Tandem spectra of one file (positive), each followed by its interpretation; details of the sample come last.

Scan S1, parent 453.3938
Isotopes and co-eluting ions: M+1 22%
57.070   330 C4H9+;
58.052   244;
58.054   283;
66.882   254;
81.070   839 C6H9+;
85.101   333 C6H13+;
89.059   284;
95.086   313 C7H11+;
127.112   337 C8H15O+;
155.143   669 C10H19O+;
171.787   238;
183.175   497 C12H23O+;
247.283   243;
453.394   9999 C28H53O4+ (precursor)
Assignment: Best ion formula, uncertain: C28H53O4+. Estimated probability 0.73. RT 10.2 min. CE 23.
Candidates for C28H52O4 [M+H]+, with the chance of each: 0.09 2-O-(9-methyldecyl) 1-O-nonyl cyclohexane-1,2-dicarboxylate, CCCCCCCCCOC(=O)C1CCCCC1C(=O)OCCCCCCCCC(C)C; 0.05 CCCCCCCCCCCOC(=O)C1CCCCC1C(=O)OCCCCCCC(C)C; 0.05 1-O-decyl 2-O-(8-methylnonyl) cyclohexane-1,2-dicarboxylate, CCCCCCCCCCOC(=O)C1CCCCC1C(=O)OCCCCCCCC(C)C; 0.03 CCCCCCCCCCCCOC(=O)C1CCCCC1C(=O)OCCCCCC(C)C; 0.78 something else

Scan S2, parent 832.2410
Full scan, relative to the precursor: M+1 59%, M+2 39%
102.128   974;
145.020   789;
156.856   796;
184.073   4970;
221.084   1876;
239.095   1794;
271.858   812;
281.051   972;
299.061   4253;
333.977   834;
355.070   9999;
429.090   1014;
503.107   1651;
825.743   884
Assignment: Reads as siloxane background ion. Estimated probability 0.95. RT 10.2 min. CE 23.

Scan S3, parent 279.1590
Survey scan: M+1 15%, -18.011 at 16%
123.877   1015;
130.869   1076;
149.023   9999 C8H5O3+ loss of C8H18O;
202.089   2201
Assignment: C16H23O4+; most likely C16H22O4 as [M+H]+. No structure assigned. Class: Benzene and substituted derivatives. Estimated probability 0.76. RT 10.2 min. CE 23.
Candidates for C16H22O4 [M+H]+, with the chance of each: 0.34 Dibutyl phthalate, CCCCOC(=O)c1ccccc1C(=O)OCCCC; 0.07 Diisobutyl phthalate, CC(C)COC(=O)c1ccccc1C(=O)OCC(C)C; 0.05 Octyl hydrogen phthalate, CCCCCCCCOC(=O)c1ccccc1C(=O)O; 0.04 MEHP, CCCCC(CC)COC(=O)c1ccccc1C(=O)O; 0.50 something else

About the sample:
Sample origin: Homo sapiens
Acquired on: Thermo Orbitrap Exploris 240
Study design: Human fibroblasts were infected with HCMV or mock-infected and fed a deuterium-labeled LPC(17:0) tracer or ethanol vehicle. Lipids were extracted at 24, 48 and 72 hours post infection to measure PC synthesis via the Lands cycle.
Material: cultured fibroblast cells
Strain: HFF-hTERT fibroblasts
Treatment: mock infection
Time: 48 hours post infection
Sample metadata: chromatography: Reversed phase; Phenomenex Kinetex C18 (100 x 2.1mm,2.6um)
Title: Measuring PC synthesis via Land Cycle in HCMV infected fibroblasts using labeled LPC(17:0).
